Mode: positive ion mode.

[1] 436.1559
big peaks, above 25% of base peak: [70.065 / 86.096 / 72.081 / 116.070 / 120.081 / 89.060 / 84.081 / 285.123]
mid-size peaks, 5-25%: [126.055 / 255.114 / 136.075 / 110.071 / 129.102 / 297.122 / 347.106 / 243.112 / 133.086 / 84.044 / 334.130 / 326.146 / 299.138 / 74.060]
Small ions: 129.102 C6H13N2O+, 126.055 C6H8NO2+, 120.081 C8H10N+, 116.070 C5H10NO2+, 110.071 C5H8N3+, 89.060 C4H9O2+, 86.096 C5H12N+, 84.081 C5H10N+, 84.044 C4H6NO+, 74.060 C3H8NO+, 72.081 C4H10N+, 70.065 C4H8N+. Commonly read as 120.081 (phenylalanine immonium), 110.071 (histidine immonium), 89.060 (polyethylene glycol unit), though other structures fit. No confident formula. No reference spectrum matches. Eluted at 182 s.

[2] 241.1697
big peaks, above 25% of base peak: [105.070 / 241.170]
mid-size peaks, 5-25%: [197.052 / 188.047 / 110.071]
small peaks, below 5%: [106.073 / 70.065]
Small ions: 105.070 C8H9+. Formula candidates: C16H21N2+, score 0.30. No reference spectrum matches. Eluted at 195 s.

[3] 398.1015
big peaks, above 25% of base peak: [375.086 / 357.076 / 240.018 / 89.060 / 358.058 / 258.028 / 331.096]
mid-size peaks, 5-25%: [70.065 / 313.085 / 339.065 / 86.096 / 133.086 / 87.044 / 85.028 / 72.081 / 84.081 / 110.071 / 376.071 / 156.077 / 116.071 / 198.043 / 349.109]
Small ions: 156.077 C6H10N3O2+, 116.071 C5H10NO2+, 110.071 C5H8N3+, 89.060 C4H9O2+, 87.044 C4H7O2+, 86.096 C5H12N+, 85.028 C4H5O2+, 84.081 C5H10N+, 72.081 C4H10N+, 70.065 C4H8N+. Commonly read as 89.060 (polyethylene glycol unit), 86.096 (leucine or isoleucine immonium), 70.065 (proline immonium), though other structures fit. No confident formula. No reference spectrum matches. Eluted at 196 s.

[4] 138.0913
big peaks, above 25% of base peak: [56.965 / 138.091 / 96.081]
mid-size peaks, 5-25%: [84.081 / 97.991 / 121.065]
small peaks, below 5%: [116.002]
Ion formula C8H12NO+; adduct and structure open. Possibly formed in the source. Much of the strong signal is not assigned to this ion. Eluted at 208 s.

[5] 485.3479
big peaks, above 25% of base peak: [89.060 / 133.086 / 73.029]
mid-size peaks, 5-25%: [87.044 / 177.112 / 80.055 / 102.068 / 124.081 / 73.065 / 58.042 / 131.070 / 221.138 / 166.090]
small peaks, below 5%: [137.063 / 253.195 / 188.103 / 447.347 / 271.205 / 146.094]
Small ions: 131.070 C6H11O3+, 89.060 C4H9O2+, 87.044 C4H7O2+, 73.065 C4H9O+, 73.029 C3H5O2+. Commonly read as 89.060 (polyethylene glycol unit), though other structures fit. Formula candidates: C27H49O7+, score 0.24. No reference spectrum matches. Eluted at 248 s.

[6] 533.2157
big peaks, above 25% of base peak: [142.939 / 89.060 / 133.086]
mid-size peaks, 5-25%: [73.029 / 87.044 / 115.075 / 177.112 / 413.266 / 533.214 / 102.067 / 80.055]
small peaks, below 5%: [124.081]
Small ions: 115.075 C6H11O2+, 89.060 C4H9O2+, 87.044 C4H7O2+, 73.029 C3H5O2+. Commonly read as 89.060 (polyethylene glycol unit), though other structures fit. No confident formula. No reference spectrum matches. Eluted at 255 s.

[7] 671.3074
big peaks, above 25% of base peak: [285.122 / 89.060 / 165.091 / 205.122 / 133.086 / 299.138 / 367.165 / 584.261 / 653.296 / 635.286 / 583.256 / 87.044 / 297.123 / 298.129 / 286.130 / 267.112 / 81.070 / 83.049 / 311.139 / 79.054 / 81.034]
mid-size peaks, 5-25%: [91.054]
Precursor loses H2O to 653.296, 2 H2O to 635.286. Small ions: 91.054 C7H7+, 89.060 C4H9O2+, 87.044 C4H7O2+, 83.049 C5H7O+, 81.070 C6H9+, 81.034 C5H5O+, 79.054 C6H7+. Commonly read as 91.054 (benzyl or tropylium), 89.060 (polyethylene glycol unit), though other structures fit. Formula candidates: C37H43N4O8+, score 0.22. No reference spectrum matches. Eluted at 256 s.

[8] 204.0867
big peaks, above 25% of base peak: [138.055 [C7H8NO2+ loss of CH6O3] / 126.055 [C6H8NO2+ loss of C2H6O3] / 84.044 [C4H6NO+] / 144.065 [C6H10NO3+ loss of C2H4O2]]
mid-size peaks, 5-25%: [98.060 [C5H8NO+] / 88.076 [C4H10NO+] / 168.066 [C8H10NO3+ loss of 2 H2O] / 110.071 / 86.096 [C5H12N+] / 117.055 [C5H9O3+ loss of C3H5NO2] / 96.044 [C5H6NO+] / 84.081 [C5H10N+] / 81.070 [C6H9+] / 186.076 [C8H12NO4+ loss of H2O] / 60.045 [C2H6NO+] / 70.065 [C4H8N+] / 57.070 [C4H9+]]
small peaks, below 5%: [116.986 / 116.070 [C5H10NO2+ loss of C3H4O3] / 97.028 [C5H5O2+] / 181.058 / 61.029 [C2H5O2+]]
Likely N-acetylglucosamine, CC(=O)NC1C(O)OC(CO)C(O)C1O or a close isomer (C8H15NO6, [M+H-H2O]+). Likely class: Organooxygen compounds. Eluted at 259 s.
Possible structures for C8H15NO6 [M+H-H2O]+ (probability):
0.26 N-acetylglucosamine, CC(=O)NC1C(O)OC(CO)C(O)C1O
0.05 N-Acetyl-D-Mannosamine, CC(=O)NC(C=O)C(O)C(O)C(O)CO
0.69 other

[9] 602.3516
big peaks, above 25% of base peak: [355.263 / 373.274 [C24H37O3+] / 89.060 [C4H9O2+] / 133.086]
mid-size peaks, 5-25%: [87.044 [C4H7O2+] / 159.117 [C12H15+] / 337.252 / 73.029 [C3H5O2+] / 161.132 [C12H17+] / 356.266 / 299.139 / 177.113 [C8H17O4+] / 147.117 [C11H15+] / 135.117 [C10H15+] / 374.277 / 81.070 [C6H9+] / 109.101 [C8H13+] / 95.086 [C7H11+] / 173.132 [C13H17+] / 107.086 [C8H11+] / 102.068 / 213.164 [C16H21+]]
Ion formula C30H52NO11+; adduct and structure open. Likely class: Steroids and steroid derivatives. Eluted at 261 s.

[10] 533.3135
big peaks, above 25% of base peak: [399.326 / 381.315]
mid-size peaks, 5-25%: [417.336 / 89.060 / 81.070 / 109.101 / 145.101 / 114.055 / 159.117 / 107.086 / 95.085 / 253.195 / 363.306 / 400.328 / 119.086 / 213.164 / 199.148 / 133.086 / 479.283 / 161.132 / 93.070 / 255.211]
Ion formula probably C27H49O8S+. Eluted at 269 s.

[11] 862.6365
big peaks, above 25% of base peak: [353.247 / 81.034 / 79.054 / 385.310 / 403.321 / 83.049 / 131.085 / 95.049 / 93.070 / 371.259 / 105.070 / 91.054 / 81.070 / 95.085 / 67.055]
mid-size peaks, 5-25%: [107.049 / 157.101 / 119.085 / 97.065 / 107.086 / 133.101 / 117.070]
Small ions: 157.101 C12H13+, 131.085 C10H11+, 119.085 C9H11+, 117.070 C9H9+, 107.086 C8H11+, 107.049 C7H7O+, 105.070 C8H9+, 97.065 C6H9O+, 95.085 C7H11+, 95.049 C6H7O+, 93.070 C7H9+, 91.054 C7H7+, 83.049 C5H7O+, 81.070 C6H9+, 81.034 C5H5O+, 79.054 C6H7+, 67.055 C5H7+. Commonly read as 91.054 (benzyl or tropylium), though other structures fit. No confident formula. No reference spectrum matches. Eluted at 291 s.

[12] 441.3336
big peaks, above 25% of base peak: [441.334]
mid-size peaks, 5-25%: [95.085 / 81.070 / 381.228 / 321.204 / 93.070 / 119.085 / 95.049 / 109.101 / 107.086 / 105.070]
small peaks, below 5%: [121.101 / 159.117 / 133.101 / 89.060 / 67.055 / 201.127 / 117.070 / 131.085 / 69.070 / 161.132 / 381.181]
Small ions: 161.132 C12H17+, 159.117 C12H15+, 131.085 C10H11+, 121.101 C9H13+, 119.085 C9H11+, 117.070 C9H9+, 109.101 C8H13+, 107.086 C8H11+, 105.070 C8H9+, 95.085 C7H11+, 95.049 C6H7O+, 93.070 C7H9+, 89.060 C4H9O2+, 81.070 C6H9+, 69.070 C5H9+, 67.055 C5H7+. Commonly read as 89.060 (polyethylene glycol unit), though other structures fit. No confident formula. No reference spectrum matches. Eluted at 291 s.

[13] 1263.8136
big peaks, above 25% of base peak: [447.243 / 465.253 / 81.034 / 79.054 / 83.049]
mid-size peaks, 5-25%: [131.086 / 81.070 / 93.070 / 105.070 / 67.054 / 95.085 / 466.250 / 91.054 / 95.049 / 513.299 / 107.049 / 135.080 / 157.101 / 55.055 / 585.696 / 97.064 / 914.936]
Small ions: 157.101 C12H13+, 135.080 C9H11O+, 131.086 C10H11+, 107.049 C7H7O+, 105.070 C8H9+, 97.064 C6H9O+, 95.085 C7H11+, 95.049 C6H7O+, 93.070 C7H9+, 91.054 C7H7+, 83.049 C5H7O+, 81.070 C6H9+, 81.034 C5H5O+, 79.054 C6H7+, 67.054 C5H7+, 55.055 C4H7+. No confident formula. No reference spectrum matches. Eluted at 297 s.

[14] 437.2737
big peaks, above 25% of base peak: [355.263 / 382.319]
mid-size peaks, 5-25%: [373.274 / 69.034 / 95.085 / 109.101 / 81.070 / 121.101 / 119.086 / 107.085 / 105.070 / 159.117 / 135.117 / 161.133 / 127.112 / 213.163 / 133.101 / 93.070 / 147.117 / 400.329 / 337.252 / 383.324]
Small ions: 159.117 C12H15+, 147.117 C11H15+, 135.117 C10H15+, 127.112 C8H15O+, 121.101 C9H13+, 119.086 C9H11+, 109.101 C8H13+, 107.085 C8H11+, 105.070 C8H9+, 95.085 C7H11+, 93.070 C7H9+, 81.070 C6H9+, 69.034 C4H5O+. No confident formula. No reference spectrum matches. Eluted at 298 s.

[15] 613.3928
big peaks, above 25% of base peak: [365.320 / 383.331 [C27H43O+] / 89.060 [C4H9O2+] / 81.070 [C6H9+] / 171.117 [C13H15+] / 95.086 [C7H11+] / 401.341 [C27H45O2+] / 109.101 [C8H13+] / 133.086 / 107.085 [C8H11+]]
mid-size peaks, 5-25%: [255.210 [C19H27+] / 93.070 [C7H9+] / 121.101 [C9H13+] / 283.242 [C21H31+] / 133.101 / 105.070 [C8H9+] / 215.180 [C16H23+] / 67.055 [C5H7+] / 71.049 [C4H7O+] / 141.018 [C6H5O4+] / 129.070 [C10H9+] / 85.065 [C5H9O+]]
Likely formula C33H56O10 ([M+H]+, ion C33H57O10+). Likely class: Steroids and steroid derivatives. Eluted at 302 s.

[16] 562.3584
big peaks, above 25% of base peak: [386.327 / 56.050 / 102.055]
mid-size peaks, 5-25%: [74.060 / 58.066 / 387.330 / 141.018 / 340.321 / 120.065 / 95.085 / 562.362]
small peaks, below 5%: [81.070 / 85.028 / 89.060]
Precursor loses C6H8O6 to 386.327. Formula candidates: C28H52NO10+, score 0.81. Under C28H52NO10+: fragments: 386.327 C22H44NO4+, 340.321 C21H42NO2+, 141.018 C6H5O4+, 95.085 C7H11+, 89.060 C4H9O2+, 85.028 C4H5O2+, 81.070 C6H9+. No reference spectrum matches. Eluted at 302 s.

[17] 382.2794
big peaks, above 25% of base peak: [171.138 [C10H19O2+]]
mid-size peaks, 5-25%: [232.118 / 85.028 [C4H5O2+] / 172.141]
small peaks, below 5%: [161.132 [C12H17+] / 81.070 [C6H9+]]
[M+NH4]+ of C18H36O7; best candidate, uncertain: CCCCCCCC(=O)OCCOCCOCCOCCOCCO. Likely class: Fatty Acyls. Eluted at 308 s.
Possible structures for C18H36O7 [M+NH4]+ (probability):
0.64 CCCCCCCC(=O)OCCOCCOCCOCCOCCO
0.36 other

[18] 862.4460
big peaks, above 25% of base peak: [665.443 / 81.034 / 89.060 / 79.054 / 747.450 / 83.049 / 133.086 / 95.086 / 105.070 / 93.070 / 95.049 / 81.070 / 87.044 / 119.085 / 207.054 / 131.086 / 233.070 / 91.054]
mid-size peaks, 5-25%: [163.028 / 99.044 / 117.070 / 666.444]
Small ions: 131.086 C10H11+, 119.085 C9H11+, 117.070 C9H9+, 105.070 C8H9+, 99.044 C5H7O2+, 95.086 C7H11+, 95.049 C6H7O+, 93.070 C7H9+, 91.054 C7H7+, 89.060 C4H9O2+, 87.044 C4H7O2+, 83.049 C5H7O+, 81.070 C6H9+, 81.034 C5H5O+, 79.054 C6H7+. Commonly read as 91.054 (benzyl or tropylium), 89.060 (polyethylene glycol unit), though other structures fit. No confident formula. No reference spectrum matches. Eluted at 323 s.

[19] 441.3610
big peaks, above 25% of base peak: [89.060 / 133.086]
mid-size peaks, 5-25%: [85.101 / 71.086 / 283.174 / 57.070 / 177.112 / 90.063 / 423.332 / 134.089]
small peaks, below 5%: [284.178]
Likely formula C22H46O7 ([M+NH4]+, ion C22H50NO7+). Likely class: Organooxygen compounds. What was isolated is the M+1 isotope of that ion. Eluted at 371 s.

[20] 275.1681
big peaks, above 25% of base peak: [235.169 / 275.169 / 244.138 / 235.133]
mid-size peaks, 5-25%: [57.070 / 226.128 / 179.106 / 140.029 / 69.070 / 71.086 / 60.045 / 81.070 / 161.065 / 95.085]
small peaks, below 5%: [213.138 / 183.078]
Small ions: 95.085 C7H11+, 81.070 C6H9+, 71.086 C5H11+, 69.070 C5H9+, 60.045 C2H6NO+, 57.070 C4H9+. No confident formula. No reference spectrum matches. Eluted at 373 s.

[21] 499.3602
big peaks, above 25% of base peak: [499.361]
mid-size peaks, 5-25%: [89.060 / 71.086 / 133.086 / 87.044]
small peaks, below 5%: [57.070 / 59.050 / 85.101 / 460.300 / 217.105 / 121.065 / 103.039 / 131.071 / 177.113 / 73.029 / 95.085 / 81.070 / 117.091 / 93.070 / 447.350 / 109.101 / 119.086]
Small ions: 131.071 C6H11O3+, 121.065 C8H9O+, 119.086 C9H11+, 117.091 C6H13O2+, 109.101 C8H13+, 103.039 C4H7O3+, 95.085 C7H11+, 93.070 C7H9+, 89.060 C4H9O2+, 87.044 C4H7O2+, 85.101 C6H13+, 81.070 C6H9+, 73.029 C3H5O2+, 71.086 C5H11+, 59.050 C3H7O+, 57.070 C4H9+. Commonly read as 89.060 (polyethylene glycol unit), though other structures fit. Formula candidates: C26H52NaO7+, score 0.24. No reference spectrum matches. Eluted at 409 s.

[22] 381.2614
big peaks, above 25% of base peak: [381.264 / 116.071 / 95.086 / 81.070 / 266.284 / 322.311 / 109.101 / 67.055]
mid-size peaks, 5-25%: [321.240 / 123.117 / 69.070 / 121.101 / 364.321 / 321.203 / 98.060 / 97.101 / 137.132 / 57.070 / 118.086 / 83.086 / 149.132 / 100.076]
Precursor loses C2H4O2 to 321.240. Small ions: 149.132 C11H17+, 123.117 C9H15+, 121.101 C9H13+, 118.086 C5H12NO2+, 116.071 C5H10NO2+, 109.101 C8H13+, 100.076 C5H10NO+, 98.060 C5H8NO+, 97.101 C7H13+, 95.086 C7H11+, 83.086 C6H11+, 81.070 C6H9+, 69.070 C5H9+, 67.055 C5H7+, 57.070 C4H9+. No confident formula. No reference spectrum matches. Eluted at 452 s.

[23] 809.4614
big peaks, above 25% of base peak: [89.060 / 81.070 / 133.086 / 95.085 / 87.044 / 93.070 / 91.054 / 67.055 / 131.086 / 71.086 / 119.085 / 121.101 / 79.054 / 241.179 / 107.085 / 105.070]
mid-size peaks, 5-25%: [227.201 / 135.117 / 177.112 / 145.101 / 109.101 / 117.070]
Small ions: 145.101 C11H13+, 135.117 C10H15+, 131.086 C10H11+, 121.101 C9H13+, 119.085 C9H11+, 117.070 C9H9+, 109.101 C8H13+, 107.085 C8H11+, 105.070 C8H9+, 95.085 C7H11+, 93.070 C7H9+, 91.054 C7H7+, 89.060 C4H9O2+, 87.044 C4H7O2+, 81.070 C6H9+, 79.054 C6H7+, 71.086 C5H11+, 67.055 C5H7+. Commonly read as 91.054 (benzyl or tropylium), 89.060 (polyethylene glycol unit), though other structures fit. No confident formula. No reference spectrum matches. Eluted at 497 s.

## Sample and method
Organism: Homo sapiens
MS platform: Q Exactive
Study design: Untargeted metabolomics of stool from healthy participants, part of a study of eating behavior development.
This injection: method: C18 RP-UHPLC, Q Exactive, positive mode; extract: ethanol-water (9:1); clinical group: healthy; material: stool
Study: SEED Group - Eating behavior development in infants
Keywords: Metabolomics
MassIVE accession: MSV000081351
